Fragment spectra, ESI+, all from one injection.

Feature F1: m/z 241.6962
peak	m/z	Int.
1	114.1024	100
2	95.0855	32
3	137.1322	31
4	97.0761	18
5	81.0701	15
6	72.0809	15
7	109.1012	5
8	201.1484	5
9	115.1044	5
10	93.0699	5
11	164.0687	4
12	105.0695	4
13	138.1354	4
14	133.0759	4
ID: Not annotated. Retention time: 7.9 min.

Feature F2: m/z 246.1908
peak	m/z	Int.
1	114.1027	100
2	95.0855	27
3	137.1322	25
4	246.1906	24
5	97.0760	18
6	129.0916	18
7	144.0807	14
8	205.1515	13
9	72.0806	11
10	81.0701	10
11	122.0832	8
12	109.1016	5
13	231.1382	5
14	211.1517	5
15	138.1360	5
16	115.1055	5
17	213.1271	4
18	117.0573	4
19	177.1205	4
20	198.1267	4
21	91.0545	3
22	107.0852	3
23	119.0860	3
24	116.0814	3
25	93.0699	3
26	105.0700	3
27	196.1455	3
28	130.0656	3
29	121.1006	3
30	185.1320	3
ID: Fragments with one fitting formula: 97.0760 C5H9N2+. Retention time: 7.8 min.

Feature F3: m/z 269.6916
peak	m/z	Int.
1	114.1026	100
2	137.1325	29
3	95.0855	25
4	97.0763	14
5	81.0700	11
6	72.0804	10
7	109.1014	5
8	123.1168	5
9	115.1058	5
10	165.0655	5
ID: Not annotated. Retention time: 7.8 min.

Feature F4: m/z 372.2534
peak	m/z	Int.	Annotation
1	372.2535	100	C23H34NO3+ precursor
2	164.0701	19	C9H10NO2+
3	137.1322	16
4	151.0626	14
5	95.0857	10	C7H11+
6	152.0701	10	C8H10NO2+
7	114.1028	10
8	236.1275	9	C13H18NO3+
9	165.0773	5
10	81.0699	5	C6H9+
11	234.1136	5	C13H16NO3+
ID: Likely formula C23H33NO3 ([M+H]+, ion C23H34NO3+). Retention time: 7.7 min.
Candidates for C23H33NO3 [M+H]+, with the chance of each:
CC1=CCCC2C1(C)CCC(C)C2(C)CC1=CC(=O)C=C(NCCO)C1=O (18%)
CC1=CCCC2C1(C)CCC(C)C2(C)CC1=CC(=O)C(NCCO)=CC1=O (15%)
none of these (67%)

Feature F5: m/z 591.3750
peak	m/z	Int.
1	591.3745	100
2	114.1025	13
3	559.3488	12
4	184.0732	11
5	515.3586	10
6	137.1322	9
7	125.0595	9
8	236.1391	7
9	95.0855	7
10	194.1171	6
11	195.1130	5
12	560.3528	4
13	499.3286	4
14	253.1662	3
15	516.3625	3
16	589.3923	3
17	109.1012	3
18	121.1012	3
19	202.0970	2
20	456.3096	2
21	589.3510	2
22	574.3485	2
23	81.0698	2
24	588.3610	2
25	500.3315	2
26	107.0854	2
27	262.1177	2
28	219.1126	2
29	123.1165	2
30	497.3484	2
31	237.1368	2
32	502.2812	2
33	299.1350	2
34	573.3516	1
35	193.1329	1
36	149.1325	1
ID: Losses from the precursor: NH3 to 574.3485, CH4O to 559.3488. Fragments with one fitting formula: 149.1325 C11H17+, 123.1165 C9H15+, 121.1012 C9H13+, 109.1012 C8H13+, 107.0854 C8H11+, 95.0855 C7H11+, 81.0698 C6H9+. Candidate ion formulas, none certain: C31H51N4O7+, score 0.46. Retention time: 8.0 min.

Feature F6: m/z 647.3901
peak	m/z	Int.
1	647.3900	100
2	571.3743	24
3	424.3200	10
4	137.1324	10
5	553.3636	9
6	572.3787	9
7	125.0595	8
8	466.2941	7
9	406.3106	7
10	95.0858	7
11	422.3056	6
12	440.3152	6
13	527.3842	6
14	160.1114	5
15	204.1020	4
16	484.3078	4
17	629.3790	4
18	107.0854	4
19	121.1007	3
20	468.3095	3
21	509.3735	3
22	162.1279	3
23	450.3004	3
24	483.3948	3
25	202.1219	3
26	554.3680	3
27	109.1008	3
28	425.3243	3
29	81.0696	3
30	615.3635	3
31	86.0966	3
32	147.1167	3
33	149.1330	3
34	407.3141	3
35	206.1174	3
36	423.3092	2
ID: Losses from the precursor: H2O to 629.3790, CH4O to 615.3635. Fragments with one fitting formula: 162.1279 C11H16N+, 149.1330 C11H17+, 147.1167 C11H15+, 121.1007 C9H13+, 109.1008 C8H13+, 107.0854 C8H11+, 95.0858 C7H11+, 86.0966 C5H12N+, 81.0696 C6H9+. Candidate ion formulas, none certain: C35H55N2O9+, score 0.21. Retention time: 7.7 min.

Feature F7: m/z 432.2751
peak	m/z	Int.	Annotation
1	432.2742	100	C25H38NO5+ precursor
2	430.2594	31
3	122.0597	24	C7H8NO+
4	386.2686	23	C24H36NO3+ (CH2O2 lost)
5	430.2947	23
6	225.0632	23
7	137.1324	21
8	180.0654	19	C9H10NO3+
9	95.0854	18	C7H11+
10	414.2634	12	C25H36NO4+ (H2O lost)
11	109.1009	9	C8H13+
12	167.0575	7
13	138.0553	6	C7H8NO2+
14	387.2723	6
15	81.0702	5	C6H9+
16	181.0718	5
17	121.1005	5	C9H13+
18	415.2970	4
19	97.0647	4	C6H9O+
20	119.0852	4	C9H11+
21	166.0856	4	C9H12NO2+
22	412.2831	4
23	416.2776	4
24	93.0696	4	C7H9+
25	417.2663	4
26	133.1010	4	C10H13+
27	415.2539	4
28	226.0673	3
29	414.2984	3
30	232.1320	3	C14H18NO2+
31	145.1010	3	C11H13+
32	298.2522	3	C21H32N+
33	107.0848	3	C8H11+
34	135.1160	3	C10H15+
35	190.1224	3	C12H16NO+
36	162.0550	3	C9H8NO2+
ID: Likely formula C25H37NO5 ([M+H]+, ion C25H38NO5+). Retention time: 8.1 min.

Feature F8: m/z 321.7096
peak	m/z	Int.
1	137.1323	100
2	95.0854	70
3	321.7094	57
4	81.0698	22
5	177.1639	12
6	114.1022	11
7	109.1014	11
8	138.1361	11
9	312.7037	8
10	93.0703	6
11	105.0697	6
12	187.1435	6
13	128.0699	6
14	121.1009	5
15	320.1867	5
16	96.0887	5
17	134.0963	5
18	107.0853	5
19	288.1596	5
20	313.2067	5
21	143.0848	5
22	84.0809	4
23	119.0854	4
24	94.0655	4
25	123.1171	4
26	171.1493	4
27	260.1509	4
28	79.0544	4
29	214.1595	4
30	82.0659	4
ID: Fragments with one fitting formula: 121.1009 C9H13+, 109.1014 C8H13+, 105.0697 C8H9+, 95.0854 C7H11+, 93.0703 C7H9+, 81.0698 C6H9+. Retention time: 8.0 min.

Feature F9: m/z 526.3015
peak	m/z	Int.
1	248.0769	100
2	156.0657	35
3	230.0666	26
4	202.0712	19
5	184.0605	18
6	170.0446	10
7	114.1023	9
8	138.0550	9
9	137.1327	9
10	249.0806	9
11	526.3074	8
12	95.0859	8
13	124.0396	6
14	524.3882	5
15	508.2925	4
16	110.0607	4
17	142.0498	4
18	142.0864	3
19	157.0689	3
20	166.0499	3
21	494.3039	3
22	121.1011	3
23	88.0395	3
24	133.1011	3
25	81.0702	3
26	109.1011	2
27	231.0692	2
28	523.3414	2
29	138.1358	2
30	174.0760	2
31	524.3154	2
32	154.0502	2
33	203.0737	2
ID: Fragments with one fitting formula: 95.0859 C7H11+. Retention time: 7.9 min.

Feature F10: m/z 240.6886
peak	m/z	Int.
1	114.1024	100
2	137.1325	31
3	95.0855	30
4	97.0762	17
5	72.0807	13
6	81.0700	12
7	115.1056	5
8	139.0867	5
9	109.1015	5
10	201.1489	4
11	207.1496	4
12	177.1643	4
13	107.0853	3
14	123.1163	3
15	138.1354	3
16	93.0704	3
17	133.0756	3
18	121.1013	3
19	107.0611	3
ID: No confident match or formula. Retention time: 7.8 min.

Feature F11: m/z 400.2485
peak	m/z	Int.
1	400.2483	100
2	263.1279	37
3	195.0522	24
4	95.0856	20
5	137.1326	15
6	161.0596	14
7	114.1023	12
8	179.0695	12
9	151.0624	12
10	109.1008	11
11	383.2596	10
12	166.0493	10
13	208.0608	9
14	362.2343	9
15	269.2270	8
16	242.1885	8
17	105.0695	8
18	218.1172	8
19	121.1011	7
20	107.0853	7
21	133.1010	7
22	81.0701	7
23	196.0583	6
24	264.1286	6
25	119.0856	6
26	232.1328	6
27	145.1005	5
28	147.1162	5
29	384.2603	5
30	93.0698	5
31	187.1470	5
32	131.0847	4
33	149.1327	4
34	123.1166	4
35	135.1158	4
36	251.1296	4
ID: Candidate ion formulas, none certain: C24H34NO4+, score 0.68. Top candidate: [M+H]+ of C24H33NO4. Under C24H34NO4+: peaks explained: 362.2343 C21H32NO4+, 269.2270 C20H29+, 263.1279 C15H19O4+, 242.1885 C17H24N+, 232.1328 C14H18NO2+, 218.1172 C13H16NO2+, 208.0608 C10H10NO4+, 187.1470 C14H19+, 179.0695 C10H11O3+, 166.0493 C8H8NO3+, 161.0596 C10H9O2+, 149.1327 C11H17+, 147.1162 C11H15+, 145.1005 C11H13+, 135.1158 C10H15+, 133.1010 C10H13+, 131.0847 C10H11+, 123.1166 C9H15+, 121.1011 C9H13+, 119.0856 C9H11+, 109.1008 C8H13+, 107.0853 C8H11+, 105.0695 C8H9+, 95.0856 C7H11+, 93.0698 C7H9+, 81.0701 C6H9+. Retention time: 7.7 min.

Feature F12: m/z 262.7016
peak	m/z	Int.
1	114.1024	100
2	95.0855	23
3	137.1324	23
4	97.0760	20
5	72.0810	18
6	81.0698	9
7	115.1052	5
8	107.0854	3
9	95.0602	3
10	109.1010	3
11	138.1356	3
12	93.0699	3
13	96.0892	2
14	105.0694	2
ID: No annotation. Retention time: 7.8 min.

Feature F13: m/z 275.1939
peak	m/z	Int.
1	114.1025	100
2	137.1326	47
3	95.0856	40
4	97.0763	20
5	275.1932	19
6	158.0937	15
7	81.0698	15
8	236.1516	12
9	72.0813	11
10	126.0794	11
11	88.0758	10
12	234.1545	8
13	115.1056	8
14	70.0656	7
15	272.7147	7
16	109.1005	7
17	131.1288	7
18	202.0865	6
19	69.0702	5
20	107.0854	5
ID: Fragments with one fitting formula: 131.1288 C5H15N4+, 72.0813 C4H10N+, 70.0656 C4H8N+, 69.0702 C5H9+. Retention time: 7.7 min.

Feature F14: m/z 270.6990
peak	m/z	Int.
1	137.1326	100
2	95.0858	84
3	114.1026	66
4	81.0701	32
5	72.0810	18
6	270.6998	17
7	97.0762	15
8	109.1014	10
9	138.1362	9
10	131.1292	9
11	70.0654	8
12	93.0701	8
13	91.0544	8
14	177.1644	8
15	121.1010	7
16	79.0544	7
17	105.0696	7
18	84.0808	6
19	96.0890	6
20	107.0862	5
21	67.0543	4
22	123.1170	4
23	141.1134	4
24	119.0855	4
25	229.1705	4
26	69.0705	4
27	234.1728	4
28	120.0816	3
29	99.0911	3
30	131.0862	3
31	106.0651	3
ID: Fragments with one fitting formula: 70.0654 C4H8N+. Retention time: 7.9 min.

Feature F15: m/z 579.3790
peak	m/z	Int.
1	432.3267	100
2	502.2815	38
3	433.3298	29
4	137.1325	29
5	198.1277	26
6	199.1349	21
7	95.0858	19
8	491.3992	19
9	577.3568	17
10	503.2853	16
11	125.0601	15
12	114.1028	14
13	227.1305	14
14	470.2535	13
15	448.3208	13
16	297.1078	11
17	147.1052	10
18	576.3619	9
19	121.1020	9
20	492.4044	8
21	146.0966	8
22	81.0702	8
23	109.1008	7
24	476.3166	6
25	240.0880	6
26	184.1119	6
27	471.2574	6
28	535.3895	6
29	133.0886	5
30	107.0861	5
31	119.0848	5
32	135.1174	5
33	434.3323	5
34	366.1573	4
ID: Fragments with one fitting formula: 146.0966 C10H12N+, 121.1020 C9H13+, 109.1008 C8H13+, 95.0858 C7H11+, 81.0702 C6H9+. Retention time: 8.0 min.

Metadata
Organism: Dictyonella (sponge)
Preparation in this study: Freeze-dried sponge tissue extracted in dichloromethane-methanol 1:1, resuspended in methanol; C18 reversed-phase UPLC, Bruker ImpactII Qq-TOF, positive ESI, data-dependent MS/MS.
Extract: dichloromethane-methanol (1:1)
Material: frozen sponge tissue
Method: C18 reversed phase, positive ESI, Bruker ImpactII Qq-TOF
Setting: Solomon Islands
Data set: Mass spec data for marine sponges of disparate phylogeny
Keywords: Marine sponge, Natural products
MassIVE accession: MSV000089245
